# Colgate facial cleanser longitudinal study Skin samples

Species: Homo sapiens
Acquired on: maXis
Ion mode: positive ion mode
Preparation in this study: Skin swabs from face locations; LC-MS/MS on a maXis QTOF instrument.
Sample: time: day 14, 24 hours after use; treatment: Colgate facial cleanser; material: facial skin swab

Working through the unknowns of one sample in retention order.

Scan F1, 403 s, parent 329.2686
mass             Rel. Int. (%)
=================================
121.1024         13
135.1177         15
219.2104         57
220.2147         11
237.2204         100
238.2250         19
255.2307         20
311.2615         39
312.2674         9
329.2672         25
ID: Probably MG 16:1, C19H36O4, as [M+H]+.
Peak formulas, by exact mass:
  135.1177 C10H15+
  219.2104 C16H27+
  237.2204 C16H29O+
  255.2307 C16H31O2+
  329.2672 C19H37O4+ (precursor)

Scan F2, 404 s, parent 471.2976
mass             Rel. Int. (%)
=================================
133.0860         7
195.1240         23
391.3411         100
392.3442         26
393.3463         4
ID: Likely CCCCCCCCCCCCCCOCCOCCOCCOCCOS(=O)(=O)O or a close isomer (C22H46O8S, [M+H]+). Class: Organic sulfuric acids and derivatives.
Peak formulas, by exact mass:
  133.0860 C6H13O3+
  195.1240 C8H19O5+
  391.3411 C22H47O5+
Possible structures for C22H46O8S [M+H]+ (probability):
  0.72 CCCCCCCCCCCCCCOCCOCCOCCOCCOS(=O)(=O)O
  0.28 something else

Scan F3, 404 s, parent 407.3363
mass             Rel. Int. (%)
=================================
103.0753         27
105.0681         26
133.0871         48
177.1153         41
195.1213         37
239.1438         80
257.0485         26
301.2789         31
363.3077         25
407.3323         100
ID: Composition C22H47O6+; not identified further.

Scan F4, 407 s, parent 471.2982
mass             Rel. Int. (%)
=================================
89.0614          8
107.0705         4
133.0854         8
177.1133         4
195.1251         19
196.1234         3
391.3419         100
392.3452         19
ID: Ion C22H47O8S+, likely [M+H]+ of C22H46O8S; structure open. This scan alone may not settle the call.
Peak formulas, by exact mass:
  107.0705 C4H11O3+
  133.0854 C6H13O3+
  177.1133 C8H17O4+
  391.3419 C22H47O5+
Possible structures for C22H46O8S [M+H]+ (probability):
  0.43 CCCCCCCCCCCCCCOCCOCCOCCOCCOS(=O)(=O)O
  0.57 something else

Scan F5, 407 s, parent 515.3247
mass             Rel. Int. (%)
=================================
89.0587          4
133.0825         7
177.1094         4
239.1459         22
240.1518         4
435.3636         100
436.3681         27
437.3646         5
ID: Tentatively CCCCCCCCCCCCCCOCCOCCOCCOCCOCCOS(=O)(=O)O or a related isomer (C24H50O9S, [M+H]+). Class: Organic sulfuric acids and derivatives.
Peak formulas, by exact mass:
  239.1459 C14H23OS+
  435.3636 C24H51O6+
Possible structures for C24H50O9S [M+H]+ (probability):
  0.62 CCCCCCCCCCCCCCOCCOCCOCCOCCOCCOS(=O)(=O)O
  0.38 something else

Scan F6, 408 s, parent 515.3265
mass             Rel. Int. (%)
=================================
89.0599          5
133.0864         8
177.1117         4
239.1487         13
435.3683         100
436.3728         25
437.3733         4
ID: Tentatively CCCCCCCCCCCCCCOCCOCCOCCOCCOCCOS(=O)(=O)O or a related isomer (C24H50O9S, [M+H]+). Class: Organic sulfuric acids and derivatives.
Peak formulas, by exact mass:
  89.0599 C4H9O2+
  133.0864 C6H13O3+
  239.1487 C10H23O6+
  435.3683 C24H51O6+
Possible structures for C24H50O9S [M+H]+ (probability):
  0.62 CCCCCCCCCCCCCCOCCOCCOCCOCCOCCOS(=O)(=O)O
  0.38 something else

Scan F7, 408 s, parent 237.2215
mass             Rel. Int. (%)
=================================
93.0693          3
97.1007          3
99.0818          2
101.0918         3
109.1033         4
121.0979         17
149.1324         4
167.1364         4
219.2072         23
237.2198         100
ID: Composition C16H29O+; not identified further.

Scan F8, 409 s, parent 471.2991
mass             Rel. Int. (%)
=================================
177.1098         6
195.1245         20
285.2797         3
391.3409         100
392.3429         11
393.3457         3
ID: Best ion formula, uncertain: C22H47O8S+. Another ion of the same compound would help confirm this.
Peak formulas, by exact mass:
  391.3409 C22H47O5+

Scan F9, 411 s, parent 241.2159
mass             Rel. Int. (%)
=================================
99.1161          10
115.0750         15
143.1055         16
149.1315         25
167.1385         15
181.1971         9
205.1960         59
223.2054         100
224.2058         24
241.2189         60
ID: Losses from the precursor: H2O to 223.2054, 2 H2O to 205.1960. Candidate ion formulas, none certain: C15H29O2+ 0.90. The first would be C15H28O2 as [M+H]+. If C15H29O2+: assigned ions: 223.2054 C15H27O+, 205.1960 C15H25+, 143.1055 C8H15O2+, 115.0750 C6H11O2+, 99.1161 C7H15+. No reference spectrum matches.

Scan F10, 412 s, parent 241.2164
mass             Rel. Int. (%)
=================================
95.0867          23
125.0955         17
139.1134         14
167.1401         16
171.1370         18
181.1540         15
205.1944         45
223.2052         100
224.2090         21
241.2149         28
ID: Composition C15H29O2+; not identified further. This scan alone may not settle the call.
Peak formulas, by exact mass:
  95.0867 C7H11+
  125.0955 C8H13O+
  171.1370 C10H19O2+
  205.1944 C15H25+
  223.2052 C15H27O+
  241.2149 C15H29O2+ (precursor)
Possible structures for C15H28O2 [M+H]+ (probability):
  0.16 6-decyloxan-2-one, CCCCCCCCCCC1CCCC(=O)O1
  0.04 Cyclopentadecanolide, O=C1CCCCCCCCCCCCCCO1
  0.03 5-undecyloxolan-2-one, CCCCCCCCCCCC1CCC(=O)O1
  0.77 something else

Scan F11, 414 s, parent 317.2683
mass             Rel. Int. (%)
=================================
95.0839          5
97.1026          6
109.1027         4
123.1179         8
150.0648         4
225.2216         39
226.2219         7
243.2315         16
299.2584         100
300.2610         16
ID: Ion C18H37O4+, likely [M+H]+ of C18H36O4; structure open. This scan alone may not settle the call.
Peak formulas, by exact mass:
  123.1179 C9H15+
  225.2216 C15H29O+
  243.2315 C15H31O2+
  299.2584 C18H35O3+

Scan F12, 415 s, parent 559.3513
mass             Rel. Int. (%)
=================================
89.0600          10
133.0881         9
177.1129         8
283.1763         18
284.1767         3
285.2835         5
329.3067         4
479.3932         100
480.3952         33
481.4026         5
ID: Tentatively CCCCCCCCCCCCCCOCCOCCOCCOCCOCCOCCOS(=O)(=O)O or a related isomer (C26H54O10S, [M+H]+). Class: Organic sulfuric acids and derivatives.
Peak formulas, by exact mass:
  89.0600 C4H9O2+
  177.1129 C8H17O4+
  283.1763 C12H27O7+
  479.3932 C26H55O7+
Possible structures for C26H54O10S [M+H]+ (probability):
  0.52 CCCCCCCCCCCCCCOCCOCCOCCOCCOCCOCCOS(=O)(=O)O
  0.48 something else

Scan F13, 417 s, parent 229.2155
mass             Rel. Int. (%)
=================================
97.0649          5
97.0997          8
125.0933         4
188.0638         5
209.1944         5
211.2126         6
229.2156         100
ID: Composition C14H29O2+; not identified further. May be an in-source fragment.

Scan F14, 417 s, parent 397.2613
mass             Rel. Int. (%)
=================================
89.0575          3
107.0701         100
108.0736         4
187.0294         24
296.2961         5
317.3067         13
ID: Losses from the precursor: SO3 to 317.3067. By mass alone: 107.0701 C4H11O3+. No formula scored well. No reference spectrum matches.

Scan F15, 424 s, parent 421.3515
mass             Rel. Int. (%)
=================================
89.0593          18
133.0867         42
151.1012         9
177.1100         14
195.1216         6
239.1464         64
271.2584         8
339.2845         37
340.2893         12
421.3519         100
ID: Best ion formula, uncertain: C23H49O6+. This scan alone may not settle the call.

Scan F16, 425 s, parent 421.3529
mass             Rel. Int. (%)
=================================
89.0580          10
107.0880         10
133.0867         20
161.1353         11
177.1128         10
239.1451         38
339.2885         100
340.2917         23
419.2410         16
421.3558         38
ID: Ion C23H49O6+, likely [M+H]+ of C23H48O6; structure open. This scan alone may not settle the call.
Peak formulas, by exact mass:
  339.2885 C21H39O3+
  421.3558 C23H49O6+ (precursor)
Possible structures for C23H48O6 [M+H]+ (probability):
  0.30 2-[2-[2-[2-(2-tridecoxyethoxy)ethoxy]ethoxy]ethoxy]ethanol, CCCCCCCCCCCCCOCCOCCOCCOCCOCCO
  0.08 CCCCCCCOCCOCCOCCOCCOCCOCCCCCC
  0.08 CCCCCCCCOCCOCCOCCOCCOCCOCCCCC
  0.04 CCC(CCCCCCOCCOCCOCCOCCOCCO)CC(C)C
  0.04 CCCCCCCC(CCCCC)OCCOCCOCCOCCOCCO
  0.46 something else

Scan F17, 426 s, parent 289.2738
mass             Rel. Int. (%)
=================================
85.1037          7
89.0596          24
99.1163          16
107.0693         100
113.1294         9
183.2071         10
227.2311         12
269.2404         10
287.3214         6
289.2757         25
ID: Ion C17H37O3+, likely [M+H]+ of C17H36O3; structure open. This scan alone may not settle the call.
Peak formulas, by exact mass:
  99.1163 C7H15+
  107.0693 C4H11O3+
  289.2757 C17H37O3+ (precursor)
Possible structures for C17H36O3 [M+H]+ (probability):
  0.10 2-(2-tridecoxyethoxy)ethanol, CCCCCCCCCCCCCOCCOCCO
  0.90 something else

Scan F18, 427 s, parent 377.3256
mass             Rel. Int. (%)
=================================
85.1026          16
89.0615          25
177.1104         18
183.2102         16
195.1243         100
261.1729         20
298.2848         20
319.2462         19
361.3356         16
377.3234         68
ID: Best ion formula, uncertain: C21H45O5+.

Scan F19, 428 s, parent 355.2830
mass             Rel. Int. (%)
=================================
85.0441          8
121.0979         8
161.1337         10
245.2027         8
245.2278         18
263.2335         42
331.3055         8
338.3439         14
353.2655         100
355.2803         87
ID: Best ion formula, uncertain: C19H40NaO4+. Another ion of the same compound would help confirm this.

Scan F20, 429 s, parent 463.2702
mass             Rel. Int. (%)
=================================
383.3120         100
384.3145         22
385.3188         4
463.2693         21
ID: Likely 2-[2-(2-pentadecoxyethoxy)ethoxy]ethyl hydrogen sulfate, CCCCCCCCCCCCCCCOCCOCCOCCOS(=O)(=O)O or a close isomer (C21H44O7S, [M+Na]+). Class: Organic sulfuric acids and derivatives.
Peak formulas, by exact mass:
  383.3120 C21H44NaO4+
  463.2693 C21H44NaO7S+ (precursor)
Possible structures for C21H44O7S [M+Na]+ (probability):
  0.71 2-[2-(2-pentadecoxyethoxy)ethoxy]ethyl hydrogen sulfate, CCCCCCCCCCCCCCCOCCOCCOCCOS(=O)(=O)O
  0.29 something else

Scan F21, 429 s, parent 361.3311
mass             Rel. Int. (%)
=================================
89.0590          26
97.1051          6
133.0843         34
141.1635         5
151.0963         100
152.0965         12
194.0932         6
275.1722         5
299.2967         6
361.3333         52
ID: Tentatively 2-[2-(2-pentadecoxyethoxy)ethoxy]ethanol, CCCCCCCCCCCCCCCOCCOCCOCCO or a related isomer (C21H44O4, [M+H]+). This scan alone may not settle the call.
Peak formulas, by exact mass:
  141.1635 C10H21+
  151.0963 C6H15O4+
  361.3333 C21H45O4+ (precursor)
Possible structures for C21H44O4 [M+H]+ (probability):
  0.62 2-[2-(2-pentadecoxyethoxy)ethoxy]ethanol, CCCCCCCCCCCCCCCOCCOCCOCCO
  0.03 1-[2-[2-(2-pentoxyethoxy)ethoxy]ethoxy]decane, CCCCCCCCCCOCCOCCOCCOCCCCC
  0.03 2-[2-[2-(2-methyltetradecan-3-yloxy)ethoxy]ethoxy]ethanol, CCCCCCCCCCCC(OCCOCCOCCO)C(C)C
  0.32 something else

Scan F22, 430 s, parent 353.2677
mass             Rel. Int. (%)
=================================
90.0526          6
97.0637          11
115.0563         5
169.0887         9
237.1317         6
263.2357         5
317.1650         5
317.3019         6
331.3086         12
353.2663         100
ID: Composition C19H38NaO4+; not identified further. Another ion of the same compound would help confirm this.

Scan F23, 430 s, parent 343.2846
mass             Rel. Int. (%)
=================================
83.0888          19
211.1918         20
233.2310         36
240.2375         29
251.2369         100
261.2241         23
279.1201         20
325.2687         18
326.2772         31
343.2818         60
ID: Ion C20H39O4+, likely [M+H]+ of C20H38O4; structure open.

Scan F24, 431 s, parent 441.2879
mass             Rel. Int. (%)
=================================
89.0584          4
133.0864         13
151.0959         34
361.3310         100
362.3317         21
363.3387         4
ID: Tentatively 2-[2-(2-pentadecoxyethoxy)ethoxy]ethyl hydrogen sulfate, CCCCCCCCCCCCCCCOCCOCCOCCOS(=O)(=O)O or a related isomer (C21H44O7S, [M+H]+). Class: Organic sulfuric acids and derivatives.
Peak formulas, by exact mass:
  133.0864 C6H13O3+
  151.0959 C6H15O4+
  361.3310 C21H45O4+
Possible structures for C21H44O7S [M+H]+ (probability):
  0.63 2-[2-(2-pentadecoxyethoxy)ethoxy]ethyl hydrogen sulfate, CCCCCCCCCCCCCCCOCCOCCOCCOS(=O)(=O)O
  0.37 something else

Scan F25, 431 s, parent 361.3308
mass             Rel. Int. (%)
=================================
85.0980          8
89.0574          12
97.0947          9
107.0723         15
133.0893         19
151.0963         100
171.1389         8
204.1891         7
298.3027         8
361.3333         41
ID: Ion C21H45O4+, likely [M+H]+ of C21H44O4; structure open. This scan alone may not settle the call.
Peak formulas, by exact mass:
  151.0963 C6H15O4+
  171.1389 C10H19O2+
  361.3333 C21H45O4+ (precursor)
Possible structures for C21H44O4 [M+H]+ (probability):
  0.39 2-[2-(2-pentadecoxyethoxy)ethoxy]ethanol, CCCCCCCCCCCCCCCOCCOCCOCCO
  0.03 1-[2-[2-(2-heptoxyethoxy)ethoxy]ethoxy]octane, CCCCCCCCOCCOCCOCCOCCCCCCC
  0.58 something else

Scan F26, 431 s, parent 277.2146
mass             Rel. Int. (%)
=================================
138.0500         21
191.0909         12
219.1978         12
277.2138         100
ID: Best ion formula, uncertain: C18H29O2+. This scan alone may not settle the call.

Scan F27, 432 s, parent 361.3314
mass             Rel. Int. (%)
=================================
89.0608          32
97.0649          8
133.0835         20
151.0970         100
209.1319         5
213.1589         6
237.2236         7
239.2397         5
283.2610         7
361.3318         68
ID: Ion C21H45O4+, likely [M+H]+ of C21H44O4; structure open. This scan alone may not settle the call.
Peak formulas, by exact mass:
  97.0649 C6H9O+
  151.0970 C6H15O4+
  283.2610 C18H35O2+
  361.3318 C21H45O4+ (precursor)
Possible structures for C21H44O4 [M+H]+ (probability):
  0.39 2-[2-(2-pentadecoxyethoxy)ethoxy]ethanol, CCCCCCCCCCCCCCCOCCOCCOCCO
  0.03 1-[2-[2-(2-pentoxyethoxy)ethoxy]ethoxy]decane, CCCCCCCCCCOCCOCCOCCOCCCCC
  0.58 something else

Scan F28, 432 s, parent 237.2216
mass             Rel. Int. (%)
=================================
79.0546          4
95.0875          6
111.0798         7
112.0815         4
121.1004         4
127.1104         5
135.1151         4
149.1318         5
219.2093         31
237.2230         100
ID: Ion C16H29O+, likely [M+H]+ of C16H28O; structure open.
Peak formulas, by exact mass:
  79.0546 C6H7+
  111.0798 C7H11O+
  121.1004 C9H13+
  127.1104 C8H15O+
  149.1318 C11H17+
  219.2093 C16H27+
  237.2230 C16H29O+ (precursor)

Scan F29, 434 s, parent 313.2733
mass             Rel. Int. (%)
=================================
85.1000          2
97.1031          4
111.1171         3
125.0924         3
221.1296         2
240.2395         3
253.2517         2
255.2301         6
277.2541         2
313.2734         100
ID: Best ion formula, uncertain: C19H37O3+.
Peak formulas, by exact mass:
  85.1000 C6H13+
  111.1171 C8H15+
  253.2517 C17H33O+
  255.2301 C16H31O2+
  277.2541 C19H33O+
  313.2734 C19H37O3+ (precursor)

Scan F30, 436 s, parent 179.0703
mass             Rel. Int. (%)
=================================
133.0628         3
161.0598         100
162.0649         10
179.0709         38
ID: Tentatively 4-Methoxycinnamic acid, COc1ccc(C=CC(=O)O)cc1 (C10H10O3, [M+H]+). Class: Cinnamic acids and derivatives.
Peak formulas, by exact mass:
  161.0598 C10H9O2+
  179.0709 C10H11O3+ (precursor)
Possible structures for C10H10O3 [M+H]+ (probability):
  0.68 4-Methoxycinnamic acid, COc1ccc(C=CC(=O)O)cc1
  0.32 something else
